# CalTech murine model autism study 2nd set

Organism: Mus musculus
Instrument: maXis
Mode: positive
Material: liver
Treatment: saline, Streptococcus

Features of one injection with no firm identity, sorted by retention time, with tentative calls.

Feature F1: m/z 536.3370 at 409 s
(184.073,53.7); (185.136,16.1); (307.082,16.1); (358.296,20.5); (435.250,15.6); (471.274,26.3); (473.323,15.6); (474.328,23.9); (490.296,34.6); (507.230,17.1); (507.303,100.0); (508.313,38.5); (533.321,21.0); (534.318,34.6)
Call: Ion formula probably C26H51NO8P+. A better scan would help confirm this.

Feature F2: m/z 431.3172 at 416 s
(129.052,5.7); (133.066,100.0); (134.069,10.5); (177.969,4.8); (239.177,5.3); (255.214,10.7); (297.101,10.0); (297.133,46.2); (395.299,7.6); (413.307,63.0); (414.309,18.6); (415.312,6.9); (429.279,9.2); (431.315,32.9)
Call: Ion formula probably C27H43O4+.

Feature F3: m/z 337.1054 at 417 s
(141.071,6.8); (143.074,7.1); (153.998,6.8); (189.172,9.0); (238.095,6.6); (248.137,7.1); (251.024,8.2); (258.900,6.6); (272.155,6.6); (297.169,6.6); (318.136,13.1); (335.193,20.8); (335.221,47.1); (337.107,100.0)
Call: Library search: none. Formula: undetermined. By mass alone: 141.071 C11H9+.

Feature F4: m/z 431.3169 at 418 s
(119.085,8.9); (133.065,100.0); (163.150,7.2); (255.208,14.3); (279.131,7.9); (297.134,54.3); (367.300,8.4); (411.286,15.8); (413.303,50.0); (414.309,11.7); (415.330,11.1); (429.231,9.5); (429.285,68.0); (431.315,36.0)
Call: Composition C27H43O4+; not identified further.

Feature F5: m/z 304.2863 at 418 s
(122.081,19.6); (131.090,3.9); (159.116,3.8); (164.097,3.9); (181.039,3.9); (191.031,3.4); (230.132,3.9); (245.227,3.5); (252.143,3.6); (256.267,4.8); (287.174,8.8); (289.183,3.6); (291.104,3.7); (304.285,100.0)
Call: Ion formula probably C17H38NO3+. A better scan would help confirm this.

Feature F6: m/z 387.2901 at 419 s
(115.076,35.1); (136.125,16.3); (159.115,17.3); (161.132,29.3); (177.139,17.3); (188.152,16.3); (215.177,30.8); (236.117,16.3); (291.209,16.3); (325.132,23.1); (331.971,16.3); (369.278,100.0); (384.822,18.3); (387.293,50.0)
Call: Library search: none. Formula: undetermined. Precursor loses H2O to 369.278. By mass alone: 115.076 C6H11O2+.

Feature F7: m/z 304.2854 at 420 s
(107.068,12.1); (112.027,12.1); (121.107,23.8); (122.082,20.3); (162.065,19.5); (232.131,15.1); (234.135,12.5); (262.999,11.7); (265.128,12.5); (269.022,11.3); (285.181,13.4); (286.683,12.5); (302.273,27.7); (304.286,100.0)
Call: Ion formula probably C17H38NO3+. A better scan would help confirm this. Much of the strong signal is not assigned to this ion.

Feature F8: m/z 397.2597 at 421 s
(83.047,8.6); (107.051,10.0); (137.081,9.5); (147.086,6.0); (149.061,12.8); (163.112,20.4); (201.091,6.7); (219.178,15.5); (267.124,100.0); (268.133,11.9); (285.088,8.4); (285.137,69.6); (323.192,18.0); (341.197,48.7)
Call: C22H37O6+; most likely C22H36O6 as [M+H]+. No structure assigned. A better scan would help confirm this. Confidence 0.70.
Peak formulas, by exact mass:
m/z 341.197 C18H29O6+ loss of C4H8
m/z 267.124 C14H19O5+ loss of C8H18O
m/z 201.091 C13H13O2+ loss of C9H24O4
m/z 163.112 C11H15O+
m/z 137.081 C5H13O4+
Possible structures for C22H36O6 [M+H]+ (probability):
24% CC(C)(C)c1cc(CCC(=O)OCC(CO)(CO)CO)cc(C(C)(C)C)c1O
76% not listed

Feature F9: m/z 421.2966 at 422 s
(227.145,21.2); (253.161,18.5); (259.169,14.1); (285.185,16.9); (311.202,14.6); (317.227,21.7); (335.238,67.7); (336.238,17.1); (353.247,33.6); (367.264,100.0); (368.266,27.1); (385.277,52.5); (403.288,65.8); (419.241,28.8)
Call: Composition C25H41O5+; not identified further. A better scan would help confirm this.

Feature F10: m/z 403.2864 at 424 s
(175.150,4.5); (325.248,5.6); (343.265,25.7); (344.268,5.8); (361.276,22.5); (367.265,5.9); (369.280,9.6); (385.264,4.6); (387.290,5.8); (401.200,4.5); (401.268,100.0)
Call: Ion formula probably C25H39O4+. A better scan would help confirm this.

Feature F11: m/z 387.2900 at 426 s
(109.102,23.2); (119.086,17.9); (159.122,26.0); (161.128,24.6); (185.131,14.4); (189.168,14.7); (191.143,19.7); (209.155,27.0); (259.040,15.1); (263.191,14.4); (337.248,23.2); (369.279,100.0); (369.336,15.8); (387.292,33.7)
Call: Composition C25H39O3+; not identified further. Much of the strong signal is not assigned to this ion.

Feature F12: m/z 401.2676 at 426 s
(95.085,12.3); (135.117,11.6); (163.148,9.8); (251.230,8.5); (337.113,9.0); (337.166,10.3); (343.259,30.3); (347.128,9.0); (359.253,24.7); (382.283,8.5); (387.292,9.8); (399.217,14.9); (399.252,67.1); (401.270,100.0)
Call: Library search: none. Formula: undetermined. By mass alone: 163.148 C12H19+, 135.117 C10H15+, 95.085 C7H11+.

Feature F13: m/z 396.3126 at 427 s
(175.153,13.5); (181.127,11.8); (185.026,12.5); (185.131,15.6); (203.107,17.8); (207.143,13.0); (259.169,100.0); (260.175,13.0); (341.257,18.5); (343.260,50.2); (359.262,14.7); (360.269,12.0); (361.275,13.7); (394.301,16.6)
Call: Composition C23H42NO4+; not identified further. A better scan would help confirm this. Much of the strong signal is not assigned to this ion.

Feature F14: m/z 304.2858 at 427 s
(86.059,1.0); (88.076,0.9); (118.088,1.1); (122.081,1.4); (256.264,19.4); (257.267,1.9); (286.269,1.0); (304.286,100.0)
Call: Tentatively N,N-bis(2-hydroxyethyl)tridecan-1-amine oxide, CCCCCCCCCCCCC[N+]([O-])(CCO)CCO or a related isomer (C17H37NO3, [M+H]+). Confidence 0.52.
Peak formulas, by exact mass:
m/z 304.286 C17H38NO3+ precursor
m/z 256.264 C16H34NO+ loss of CH4O2
m/z 122.081 C4H12NO3+ loss of C13H26
m/z 88.076 C4H10NO+
m/z 86.059 C4H8NO+
Possible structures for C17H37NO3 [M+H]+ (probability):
40% N,N-bis(2-hydroxyethyl)tridecan-1-amine oxide, CCCCCCCCCCCCC[N+]([O-])(CCO)CCO
60% not listed

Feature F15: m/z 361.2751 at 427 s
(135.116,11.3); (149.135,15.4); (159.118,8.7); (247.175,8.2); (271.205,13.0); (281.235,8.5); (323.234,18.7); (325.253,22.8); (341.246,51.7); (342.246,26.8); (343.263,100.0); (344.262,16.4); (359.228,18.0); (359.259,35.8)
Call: Composition C23H37O3+; not identified further.
